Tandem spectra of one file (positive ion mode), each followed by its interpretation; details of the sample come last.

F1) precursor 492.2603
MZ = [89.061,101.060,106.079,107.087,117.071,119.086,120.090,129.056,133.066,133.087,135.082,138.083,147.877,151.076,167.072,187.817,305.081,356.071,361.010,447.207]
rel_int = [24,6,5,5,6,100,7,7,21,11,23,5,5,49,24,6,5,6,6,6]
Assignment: Fragments with one fitting formula: 119.086 C9H11+, 101.060 C5H9O2+. Retention time: 251 s.

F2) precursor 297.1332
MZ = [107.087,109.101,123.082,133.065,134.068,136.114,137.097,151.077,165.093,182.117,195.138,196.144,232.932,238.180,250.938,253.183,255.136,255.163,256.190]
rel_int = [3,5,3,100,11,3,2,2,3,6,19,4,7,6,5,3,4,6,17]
label = ["","C8H13+","","C9H9O+","","","","","","","C12H19O2+","","","","","","","",""]
Assignment: C15H21O6+; most likely C15H20O6 as [M+H]+. No structure assigned. Retention time: 253 s.

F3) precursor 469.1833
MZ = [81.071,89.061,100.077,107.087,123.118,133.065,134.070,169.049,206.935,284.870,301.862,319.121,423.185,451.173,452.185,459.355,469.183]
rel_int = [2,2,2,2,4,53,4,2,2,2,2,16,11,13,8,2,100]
label = ["C6H9+","","","","C9H15+","C9H9O+","","","","","","","","C24H28NaO7+","","","precursor"]
Assignment: Best ion formula, uncertain: C24H30NaO8+. This spectrum alone may not be enough to confirm it. Retention time: 255 s.

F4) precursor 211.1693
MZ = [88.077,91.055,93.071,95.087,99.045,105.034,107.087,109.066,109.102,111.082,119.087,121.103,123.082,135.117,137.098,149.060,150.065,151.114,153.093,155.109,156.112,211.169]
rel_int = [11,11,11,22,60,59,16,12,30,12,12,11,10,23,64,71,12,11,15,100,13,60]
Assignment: Composition C13H23O2+; not identified further. This ion alone may not settle the call. Much of the strong signal is not assigned to this ion. Retention time: 256 s.

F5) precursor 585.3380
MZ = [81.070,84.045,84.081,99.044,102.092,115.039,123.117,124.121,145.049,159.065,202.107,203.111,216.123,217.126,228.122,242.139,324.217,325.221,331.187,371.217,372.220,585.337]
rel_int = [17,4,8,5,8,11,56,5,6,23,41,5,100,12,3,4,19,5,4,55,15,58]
label = ["C6H9+","C4H6NO+","C5H10N+","C5H7O2+","C5H12NO+","C5H7O3+","C9H15+","","C6H9O4+","C7H11O4+","C9H16NO4+","","C10H18NO4+","","","C12H20NO4+","C18H30NO4+","","C15H27N2O6+","C18H31N2O6+","","precursor"]
Assignment: Best ion formula, uncertain: C29H49N2O10+. Retention time: 261 s.

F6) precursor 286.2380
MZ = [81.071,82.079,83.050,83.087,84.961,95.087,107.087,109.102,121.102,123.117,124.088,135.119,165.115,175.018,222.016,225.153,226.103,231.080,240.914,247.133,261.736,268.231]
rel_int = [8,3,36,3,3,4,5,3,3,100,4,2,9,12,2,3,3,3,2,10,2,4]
label = ["C6H9+","","C5H7O+","","","","C8H11+","","","C9H15+","","","","","","","","","","","",""]
Assignment: Best ion formula, uncertain: C16H32NO3+. Retention time: 251 s.

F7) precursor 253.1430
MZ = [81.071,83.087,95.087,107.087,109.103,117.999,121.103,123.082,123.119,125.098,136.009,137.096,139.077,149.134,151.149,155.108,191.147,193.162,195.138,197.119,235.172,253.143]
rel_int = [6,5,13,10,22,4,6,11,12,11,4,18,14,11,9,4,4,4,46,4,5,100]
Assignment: Fragments with one fitting formula: 155.108 C9H15O2+, 137.096 C9H13O+. Retention time: 261 s.

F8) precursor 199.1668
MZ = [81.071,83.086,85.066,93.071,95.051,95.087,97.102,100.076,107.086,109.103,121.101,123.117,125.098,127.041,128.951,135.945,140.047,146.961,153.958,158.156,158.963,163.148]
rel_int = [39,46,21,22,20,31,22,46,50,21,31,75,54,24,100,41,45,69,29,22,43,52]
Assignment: Fragments with one fitting formula: 123.117 C9H15+. Retention time: 256 s.

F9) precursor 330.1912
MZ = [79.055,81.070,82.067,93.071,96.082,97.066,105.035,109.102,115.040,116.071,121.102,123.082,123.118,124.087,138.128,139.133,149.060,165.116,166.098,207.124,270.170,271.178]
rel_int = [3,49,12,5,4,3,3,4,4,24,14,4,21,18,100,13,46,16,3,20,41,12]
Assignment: Precursor loses C2H4O2 to 270.170. Fragments with one fitting formula: 138.128 C9H16N+, 124.087 C6H10N3+, 121.102 C9H13+, 116.071 C5H10NO2+, 81.070 C6H9+. Retention time: 260 s.

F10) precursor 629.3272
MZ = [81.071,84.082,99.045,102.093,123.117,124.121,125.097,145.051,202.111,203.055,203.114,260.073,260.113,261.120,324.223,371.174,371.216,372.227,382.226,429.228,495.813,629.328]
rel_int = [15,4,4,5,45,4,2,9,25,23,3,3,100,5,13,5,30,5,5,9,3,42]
label = ["","C5H10N+","C5H7O2+","C5H12NO+","C9H15+","","","C6H9O4+","C12H14N2O+•","C8H11O6+","","","C11H18NO6+","","","","","","","","","precursor"]
Assignment: Best ion formula, uncertain: C30H49N2O12+. Retention time: 245 s.

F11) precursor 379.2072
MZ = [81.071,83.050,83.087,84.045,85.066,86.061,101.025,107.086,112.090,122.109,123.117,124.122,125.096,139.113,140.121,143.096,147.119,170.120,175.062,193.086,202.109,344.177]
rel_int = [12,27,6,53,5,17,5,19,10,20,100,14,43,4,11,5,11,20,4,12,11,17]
label = ["","C5H7O+","","C4H6NO+","","","C4H5O3+","C8H11+","","","C9H15+","","C8H13O+","","","","","","","C11H13O3+","",""]
Assignment: Best ion formula, uncertain: C16H31N2O8+. This ion alone may not settle the call. Retention time: 263 s.

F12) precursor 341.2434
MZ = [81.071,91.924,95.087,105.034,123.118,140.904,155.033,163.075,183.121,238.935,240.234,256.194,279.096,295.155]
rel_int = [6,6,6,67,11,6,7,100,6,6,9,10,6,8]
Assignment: Tentative formulas, best first: C18H33N2O4+ (42% of fragment height). Retention time: 249 s.

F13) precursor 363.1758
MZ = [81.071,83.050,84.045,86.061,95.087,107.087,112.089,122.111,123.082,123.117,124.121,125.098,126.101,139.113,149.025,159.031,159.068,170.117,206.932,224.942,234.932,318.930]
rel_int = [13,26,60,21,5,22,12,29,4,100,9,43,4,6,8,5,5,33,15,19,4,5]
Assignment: Fragments with one fitting formula: 139.113 C9H15O+, 123.117 C9H15+, 84.045 C4H6NO+. Commonly read as 84.045 (glutamate or glutamine fragment), though other structures fit. Retention time: 263 s.

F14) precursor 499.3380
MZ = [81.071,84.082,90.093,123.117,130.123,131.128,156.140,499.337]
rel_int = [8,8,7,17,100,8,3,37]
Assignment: Fragments with one fitting formula: 130.123 C7H16NO+, 123.117 C9H15+. Tentative formulas, best first: C26H47N2O7+ (45% of fragment height). Retention time: 265 s.

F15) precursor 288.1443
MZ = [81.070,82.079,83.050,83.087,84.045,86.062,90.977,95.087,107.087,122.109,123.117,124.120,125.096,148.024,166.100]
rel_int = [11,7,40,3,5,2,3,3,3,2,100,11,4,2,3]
label = ["C6H9+","","C5H7O+","","C4H6NO+","","","","","","C9H15+","","C8H13O+","",""]
Assignment: Best ion formula, uncertain: C13H22NO6+. Retention time: 254 s.

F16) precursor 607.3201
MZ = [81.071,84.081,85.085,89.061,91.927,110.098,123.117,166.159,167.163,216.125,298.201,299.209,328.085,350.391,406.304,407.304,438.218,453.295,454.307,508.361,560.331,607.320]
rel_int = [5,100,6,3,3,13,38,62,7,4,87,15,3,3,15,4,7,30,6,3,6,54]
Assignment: Fragments with one fitting formula: 166.159 C11H20N+, 123.117 C9H15+, 84.081 C5H10N+. Commonly read as 84.081 (lysine or pipecolate immonium), though other structures fit. Retention time: 262 s.

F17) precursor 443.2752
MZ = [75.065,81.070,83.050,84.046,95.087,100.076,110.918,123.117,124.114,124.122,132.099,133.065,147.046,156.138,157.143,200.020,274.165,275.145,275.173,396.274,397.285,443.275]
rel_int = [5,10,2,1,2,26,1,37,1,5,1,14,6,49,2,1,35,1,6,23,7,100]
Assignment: Fragments with one fitting formula: 123.117 C9H15+, 100.076 C5H10NO+, 81.070 C6H9+. Tentative formulas, best first: C22H39N2O7+ (73% of fragment height). Retention time: 251 s.

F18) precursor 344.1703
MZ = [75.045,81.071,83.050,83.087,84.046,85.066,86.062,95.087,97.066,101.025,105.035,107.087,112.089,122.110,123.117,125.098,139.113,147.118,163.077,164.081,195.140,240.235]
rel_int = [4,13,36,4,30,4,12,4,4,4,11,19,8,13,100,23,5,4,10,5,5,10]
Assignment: Fragments with one fitting formula: 123.117 C9H15+, 83.050 C5H7O+. Retention time: 264 s.

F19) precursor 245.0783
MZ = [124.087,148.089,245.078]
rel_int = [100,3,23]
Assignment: Composition C12H14NaO4+; not identified further. This ion alone may not settle the call. Retention time: 267 s.

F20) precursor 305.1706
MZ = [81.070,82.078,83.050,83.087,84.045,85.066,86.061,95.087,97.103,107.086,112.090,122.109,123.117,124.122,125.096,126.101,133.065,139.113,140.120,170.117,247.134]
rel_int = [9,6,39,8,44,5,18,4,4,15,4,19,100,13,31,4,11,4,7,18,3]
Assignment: Fragments with one fitting formula: 125.096 C8H13O+, 123.117 C9H15+, 107.086 C8H11+, 84.045 C4H6NO+, 83.050 C5H7O+, 81.070 C6H9+. Commonly read as 84.045 (glutamate or glutamine fragment), though other structures fit. Tentative formulas, best first: C13H25N2O6+ (70% of fragment height). Retention time: 253 s.

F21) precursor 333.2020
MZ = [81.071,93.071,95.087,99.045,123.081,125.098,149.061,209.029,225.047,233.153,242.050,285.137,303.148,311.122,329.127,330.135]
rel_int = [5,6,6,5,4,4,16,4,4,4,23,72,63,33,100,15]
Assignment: Best ion formula, uncertain: C18H30NaO4+. This ion alone may not settle the call. Much of the strong signal is not assigned to this ion. Retention time: 253 s.

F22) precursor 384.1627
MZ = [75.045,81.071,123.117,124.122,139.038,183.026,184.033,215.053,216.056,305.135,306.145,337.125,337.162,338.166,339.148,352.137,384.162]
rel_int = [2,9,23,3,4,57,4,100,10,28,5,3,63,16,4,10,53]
label = ["","","C9H15+","","","C6H8NaO5+","","C7H12NaO6+","","","","","","","","C15H23NNaO7+","precursor"]
Assignment: C16H27NNaO8+; most likely C16H27NO8 as [M+Na]+. No structure assigned. Retention time: 264 s.

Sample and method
Species named by the depositors: Bike
Instrument: Q Exactive
Preparation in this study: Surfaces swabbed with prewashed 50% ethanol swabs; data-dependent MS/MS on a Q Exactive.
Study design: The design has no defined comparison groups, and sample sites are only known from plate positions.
Material: swab of bike, helmet or lock surface
Extract: 50% ethanol swab
Setting: bike and helmet surfaces
Study: Wide MS Course Human Habitat Group 1
